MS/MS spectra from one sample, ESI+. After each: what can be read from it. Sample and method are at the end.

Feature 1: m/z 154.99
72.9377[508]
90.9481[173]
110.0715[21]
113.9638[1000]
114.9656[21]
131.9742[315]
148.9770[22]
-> Likely inorganic or metal-containing ion. It comes off at 289 s.

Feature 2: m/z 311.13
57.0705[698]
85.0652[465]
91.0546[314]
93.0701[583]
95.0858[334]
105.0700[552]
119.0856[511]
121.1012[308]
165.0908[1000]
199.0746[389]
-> Small ions: 119.0856 C9H11+, 105.0700 C8H9+, 95.0858 C7H11+, 93.0701 C7H9+, 91.0546 C7H7+, 85.0652 C5H9O+. Commonly read as 91.0546 (benzyl or tropylium), though other structures fit. Formula: undetermined. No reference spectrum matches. It comes off at 293 s.

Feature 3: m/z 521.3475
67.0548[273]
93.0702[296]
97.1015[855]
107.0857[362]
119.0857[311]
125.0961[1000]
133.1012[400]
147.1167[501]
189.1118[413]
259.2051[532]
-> Small ions: 147.1167 C11H15+, 133.1012 C10H13+, 125.0961 C8H13O+, 119.0857 C9H11+, 107.0857 C8H11+, 97.1015 C7H13+, 93.0702 C7H9+, 67.0548 C5H7+. Formula: undetermined. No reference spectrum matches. It comes off at 274 s.

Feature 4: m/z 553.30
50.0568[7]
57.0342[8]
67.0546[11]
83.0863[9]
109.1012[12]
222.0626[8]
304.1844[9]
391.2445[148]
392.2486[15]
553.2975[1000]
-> Small ions: 109.1012 C8H13+, 67.0546 C5H7+. Formula: undetermined. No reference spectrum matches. It comes off at 285 s.

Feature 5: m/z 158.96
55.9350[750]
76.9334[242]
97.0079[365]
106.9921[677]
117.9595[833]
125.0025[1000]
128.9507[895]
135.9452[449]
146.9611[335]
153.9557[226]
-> Probably not a sample metabolite as such: calcium adduct ion, CaC4H2NO2Na+. It comes off at 284 s.

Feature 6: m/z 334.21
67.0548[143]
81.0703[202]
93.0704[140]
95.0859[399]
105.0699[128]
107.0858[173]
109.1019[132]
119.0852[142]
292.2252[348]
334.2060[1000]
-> Small ions: 119.0852 C9H11+, 107.0858 C8H11+, 105.0699 C8H9+, 95.0859 C7H11+, 93.0704 C7H9+, 81.0703 C6H9+. Formula: undetermined. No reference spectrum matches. It comes off at 279 s.

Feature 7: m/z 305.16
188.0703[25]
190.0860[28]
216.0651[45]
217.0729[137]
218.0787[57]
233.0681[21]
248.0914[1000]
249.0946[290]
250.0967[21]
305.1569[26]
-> Formula: undetermined. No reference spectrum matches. It comes off at 273 s.

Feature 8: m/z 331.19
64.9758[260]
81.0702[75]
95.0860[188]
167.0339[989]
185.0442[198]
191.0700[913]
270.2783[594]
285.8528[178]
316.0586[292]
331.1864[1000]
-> Small ions: 95.0860 C7H11+, 81.0702 C6H9+. Formula: undetermined. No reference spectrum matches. It comes off at 283 s.

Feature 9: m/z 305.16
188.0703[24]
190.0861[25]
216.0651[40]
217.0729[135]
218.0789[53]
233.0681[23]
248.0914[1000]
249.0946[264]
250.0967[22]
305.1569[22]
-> Formula: undetermined. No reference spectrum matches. It comes off at 277 s.

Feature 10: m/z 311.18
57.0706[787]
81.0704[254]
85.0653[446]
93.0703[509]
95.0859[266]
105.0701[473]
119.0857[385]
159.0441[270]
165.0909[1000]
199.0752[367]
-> Small ions: 119.0857 C9H11+, 105.0701 C8H9+, 95.0859 C7H11+, 93.0703 C7H9+, 85.0653 C5H9O+, 81.0704 C6H9+. Formula: undetermined. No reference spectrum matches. It comes off at 291 s.

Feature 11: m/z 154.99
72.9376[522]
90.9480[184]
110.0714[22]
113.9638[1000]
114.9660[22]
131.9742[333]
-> Likely inorganic or metal-containing ion. It comes off at 292 s.

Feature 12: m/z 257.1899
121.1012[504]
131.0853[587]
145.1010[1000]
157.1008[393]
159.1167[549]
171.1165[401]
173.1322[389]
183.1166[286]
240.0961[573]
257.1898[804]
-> Small ions: 173.1322 C13H17+, 171.1165 C13H15+, 159.1167 C12H15+, 145.1010 C11H13+, 131.0853 C10H11+. Formula: undetermined. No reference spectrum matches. It comes off at 283 s.

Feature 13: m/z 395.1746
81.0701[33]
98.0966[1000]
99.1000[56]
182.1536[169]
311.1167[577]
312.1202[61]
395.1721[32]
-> Small ions: 98.0966 C6H12N+. Formula: undetermined. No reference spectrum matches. It comes off at 281 s.

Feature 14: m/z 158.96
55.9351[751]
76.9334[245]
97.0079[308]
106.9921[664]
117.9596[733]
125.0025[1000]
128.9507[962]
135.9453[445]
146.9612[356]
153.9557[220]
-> Probably not a sample metabolite as such: calcium adduct ion, CaC4H2NO2Na+. It comes off at 280 s.

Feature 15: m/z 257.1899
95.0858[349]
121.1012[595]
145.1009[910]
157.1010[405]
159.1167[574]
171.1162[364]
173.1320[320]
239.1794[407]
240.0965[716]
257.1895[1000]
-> Small ions: 159.1167 C12H15+, 157.1010 C12H13+, 145.1009 C11H13+, 95.0858 C7H11+. Formula: undetermined. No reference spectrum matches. It comes off at 286 s.

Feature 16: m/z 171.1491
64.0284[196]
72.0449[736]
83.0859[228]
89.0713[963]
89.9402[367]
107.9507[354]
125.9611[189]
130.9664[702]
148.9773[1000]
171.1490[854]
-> Small ions: 89.0713 C3H9N2O+, 83.0859 C6H11+, 72.0449 C3H6NO+. Formula: undetermined. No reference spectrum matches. It comes off at 281 s.

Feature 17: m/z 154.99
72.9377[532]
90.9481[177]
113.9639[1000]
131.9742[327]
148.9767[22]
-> Likely inorganic or metal-containing ion. It comes off at 279 s.

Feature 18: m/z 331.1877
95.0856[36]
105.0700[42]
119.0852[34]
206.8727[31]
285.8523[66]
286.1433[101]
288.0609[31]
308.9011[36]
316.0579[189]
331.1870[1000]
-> Small ions: 119.0852 C9H11+, 105.0700 C8H9+, 95.0856 C7H11+. Formula: undetermined. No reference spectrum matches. It comes off at 277 s.

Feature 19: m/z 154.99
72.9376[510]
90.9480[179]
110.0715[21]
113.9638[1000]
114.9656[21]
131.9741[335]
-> Likely inorganic or metal-containing ion. It comes off at 275 s.

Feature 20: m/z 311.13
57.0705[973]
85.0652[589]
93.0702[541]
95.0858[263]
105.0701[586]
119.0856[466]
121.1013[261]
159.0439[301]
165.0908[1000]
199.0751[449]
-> Small ions: 119.0856 C9H11+, 105.0701 C8H9+, 95.0858 C7H11+, 93.0702 C7H9+, 85.0652 C5H9O+. Formula: undetermined. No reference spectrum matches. It comes off at 290 s.

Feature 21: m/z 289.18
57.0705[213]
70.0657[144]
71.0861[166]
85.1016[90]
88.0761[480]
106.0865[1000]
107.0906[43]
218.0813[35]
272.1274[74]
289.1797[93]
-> Small ions: 88.0761 C4H10NO+, 85.1016 C6H13+, 71.0861 C5H11+, 70.0657 C4H8N+. Formula: undetermined. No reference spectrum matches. It comes off at 273 s.

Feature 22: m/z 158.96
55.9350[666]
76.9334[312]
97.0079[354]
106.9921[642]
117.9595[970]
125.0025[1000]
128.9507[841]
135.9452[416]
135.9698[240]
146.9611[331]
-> Probably not a sample metabolite as such: calcium adduct ion, CaC4H2NO2Na+. It comes off at 293 s.

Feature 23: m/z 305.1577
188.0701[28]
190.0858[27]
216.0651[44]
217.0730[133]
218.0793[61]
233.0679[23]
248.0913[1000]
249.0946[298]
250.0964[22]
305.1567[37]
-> Likely formula C17H21NO4 ([M+H]+, ion C17H22NO4+). Likely class: Quinolines and derivatives. The selected precursor is its M+1 isotope peak. It comes off at 281 s.

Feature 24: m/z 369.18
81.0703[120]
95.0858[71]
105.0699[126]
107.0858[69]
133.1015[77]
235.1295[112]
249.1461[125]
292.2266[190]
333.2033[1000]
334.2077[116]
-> Small ions: 133.1015 C10H13+, 107.0858 C8H11+, 105.0699 C8H9+, 95.0858 C7H11+, 81.0703 C6H9+. Formula: undetermined. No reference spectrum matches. It comes off at 292 s.

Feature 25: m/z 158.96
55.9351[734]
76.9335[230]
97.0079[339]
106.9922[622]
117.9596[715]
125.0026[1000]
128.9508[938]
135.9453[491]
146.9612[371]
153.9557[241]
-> Probably not a sample metabolite as such: calcium adduct ion, CaC4H2NO2Na+. It comes off at 276 s.

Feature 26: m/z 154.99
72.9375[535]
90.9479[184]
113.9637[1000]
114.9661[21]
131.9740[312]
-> Likely inorganic or metal-containing ion. It comes off at 286 s.

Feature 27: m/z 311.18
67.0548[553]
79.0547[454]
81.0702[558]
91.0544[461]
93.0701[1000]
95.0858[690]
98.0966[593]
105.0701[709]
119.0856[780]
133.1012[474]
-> Small ions: 133.1012 C10H13+, 119.0856 C9H11+, 105.0701 C8H9+, 98.0966 C6H12N+, 95.0858 C7H11+, 93.0701 C7H9+, 91.0544 C7H7+, 81.0702 C6H9+, 79.0547 C6H7+. Commonly read as 91.0544 (benzyl or tropylium), though other structures fit. Formula: undetermined. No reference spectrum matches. It comes off at 282 s.

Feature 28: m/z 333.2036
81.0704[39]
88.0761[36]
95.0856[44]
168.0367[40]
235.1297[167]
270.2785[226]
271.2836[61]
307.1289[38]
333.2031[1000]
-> Small ions: 95.0856 C7H11+, 88.0761 C4H10NO+, 81.0704 C6H9+. Formula: undetermined. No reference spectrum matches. It comes off at 282 s.

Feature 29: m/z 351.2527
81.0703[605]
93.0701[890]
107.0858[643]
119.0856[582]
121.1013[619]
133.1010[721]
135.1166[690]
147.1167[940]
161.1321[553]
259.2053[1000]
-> Small ions: 147.1167 C11H15+, 135.1166 C10H15+, 133.1010 C10H13+, 119.0856 C9H11+, 107.0858 C8H11+, 93.0701 C7H9+, 81.0703 C6H9+. Formula: undetermined. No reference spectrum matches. It comes off at 293 s.

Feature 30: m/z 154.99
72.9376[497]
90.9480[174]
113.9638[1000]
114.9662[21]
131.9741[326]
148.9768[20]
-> Likely inorganic or metal-containing ion. It comes off at 282 s.

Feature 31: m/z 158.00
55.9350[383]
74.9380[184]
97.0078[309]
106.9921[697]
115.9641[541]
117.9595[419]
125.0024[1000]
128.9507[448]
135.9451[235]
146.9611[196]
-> Likely inorganic or metal-containing ion. It comes off at 283 s.

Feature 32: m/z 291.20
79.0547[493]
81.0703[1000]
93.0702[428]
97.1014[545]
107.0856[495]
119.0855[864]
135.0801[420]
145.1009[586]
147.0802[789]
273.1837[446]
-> Small ions: 97.1014 C7H13+, 81.0703 C6H9+, 79.0547 C6H7+. Formula: undetermined. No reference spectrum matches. It comes off at 283 s.

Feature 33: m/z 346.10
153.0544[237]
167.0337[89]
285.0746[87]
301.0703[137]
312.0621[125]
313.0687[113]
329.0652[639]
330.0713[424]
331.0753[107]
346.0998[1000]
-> Likely formula C18H16O7 ([M+H]+, ion C18H17O7+). The selected precursor is its M+1 isotope peak. It comes off at 290 s.

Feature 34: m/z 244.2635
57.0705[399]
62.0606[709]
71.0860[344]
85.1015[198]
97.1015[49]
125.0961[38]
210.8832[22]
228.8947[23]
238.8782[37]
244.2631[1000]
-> Small ions: 85.1015 C6H13+, 71.0860 C5H11+. Formula: undetermined. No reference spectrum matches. It comes off at 273 s.

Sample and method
Source: Euphorbiaceae
Instrument: Q-Exactive Plus
Preparation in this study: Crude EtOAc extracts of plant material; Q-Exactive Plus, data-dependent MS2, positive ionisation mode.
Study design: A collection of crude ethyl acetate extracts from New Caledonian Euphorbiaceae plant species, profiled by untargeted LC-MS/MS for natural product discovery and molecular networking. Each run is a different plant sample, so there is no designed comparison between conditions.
Material: plant crude extract
Setting: New Caledonia
Method: Q-Exactive Plus, ddMS2, positive mode
Extract: ethyl acetate
Project: New Caledonian Euphorbiaceae part1
Keywords: euphorbiaceae, new-caledonia
Accession: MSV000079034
